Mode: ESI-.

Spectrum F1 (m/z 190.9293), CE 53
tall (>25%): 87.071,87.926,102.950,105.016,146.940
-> Likely inorganic or metal-containing ion. Estimated probability 0.65. RT = 21.3 min

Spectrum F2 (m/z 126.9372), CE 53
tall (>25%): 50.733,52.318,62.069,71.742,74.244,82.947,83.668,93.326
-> Likely inorganic or metal-containing ion. A better scan would help confirm this. Estimated probability 0.76. RT = 21.3 min

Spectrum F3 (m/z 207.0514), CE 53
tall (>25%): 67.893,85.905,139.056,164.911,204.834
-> Ion formula probably C8H7N4O3-. This ion alone may not settle the call. Much of the strong signal is not assigned to this ion. RT = 21.3 min

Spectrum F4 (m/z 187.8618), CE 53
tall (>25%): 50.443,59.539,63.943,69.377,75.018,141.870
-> Likely inorganic or metal-containing ion. A better scan would help confirm this. Estimated probability 0.78. RT = 21.4 min

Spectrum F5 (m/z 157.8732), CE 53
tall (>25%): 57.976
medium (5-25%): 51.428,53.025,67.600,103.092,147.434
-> Likely inorganic or metal-containing ion. A better scan would help confirm this. Estimated probability 0.78. RT = 21.5 min

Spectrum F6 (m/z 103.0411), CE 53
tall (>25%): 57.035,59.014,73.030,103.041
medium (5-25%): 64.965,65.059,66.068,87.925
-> Formula: undetermined. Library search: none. RT = 21.5 min

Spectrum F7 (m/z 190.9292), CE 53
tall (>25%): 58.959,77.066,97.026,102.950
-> Likely inorganic or metal-containing ion. A better scan would help confirm this. Estimated probability 0.78. RT = 21.6 min

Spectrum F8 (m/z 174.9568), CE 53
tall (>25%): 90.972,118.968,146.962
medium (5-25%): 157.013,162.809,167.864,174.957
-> Likely calcium adduct ion: CaC3H3O6-. Estimated probability 0.89. RT = 21.6 min

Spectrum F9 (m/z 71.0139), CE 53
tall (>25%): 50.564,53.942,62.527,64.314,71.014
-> Ion formula probably C3H3O2-. This ion alone may not settle the call. Much of the strong signal is not assigned to this ion. RT = 21.6 min

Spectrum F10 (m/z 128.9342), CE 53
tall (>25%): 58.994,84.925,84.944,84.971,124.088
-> Likely inorganic or metal-containing ion. Estimated probability 0.65. The spectrum may be mixed. RT = 21.7 min

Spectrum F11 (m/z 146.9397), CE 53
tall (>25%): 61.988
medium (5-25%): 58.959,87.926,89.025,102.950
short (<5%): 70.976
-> Likely inorganic or metal-containing ion. Estimated probability 0.80. The spectrum may be mixed. RT = 21.8 min

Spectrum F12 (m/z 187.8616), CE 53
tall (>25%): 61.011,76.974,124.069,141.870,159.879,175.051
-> Likely inorganic or metal-containing ion. A better scan would help confirm this. Estimated probability 0.78. RT = 21.9 min

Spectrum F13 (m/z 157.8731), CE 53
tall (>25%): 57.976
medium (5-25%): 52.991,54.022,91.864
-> Likely inorganic or metal-containing ion. Estimated probability 0.65. RT = 21.9 min

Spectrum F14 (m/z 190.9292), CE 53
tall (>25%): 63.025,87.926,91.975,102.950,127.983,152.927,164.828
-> Likely inorganic or metal-containing ion. A better scan would help confirm this. Estimated probability 0.78. RT = 22.0 min

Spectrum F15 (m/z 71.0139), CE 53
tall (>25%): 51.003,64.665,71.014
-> Ion formula probably C3H3O2-. This ion alone may not settle the call. Much of the strong signal is not assigned to this ion. RT = 22.0 min

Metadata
Sample origin: Rattus norvegicus
MS platform: Thermo Q Exactive Orbitrap
Material: serum
Treatment: fluoxetine
Time: 3 weeks treatment
Dose: 15 mg/kg/day
Health: control (group housed)
Run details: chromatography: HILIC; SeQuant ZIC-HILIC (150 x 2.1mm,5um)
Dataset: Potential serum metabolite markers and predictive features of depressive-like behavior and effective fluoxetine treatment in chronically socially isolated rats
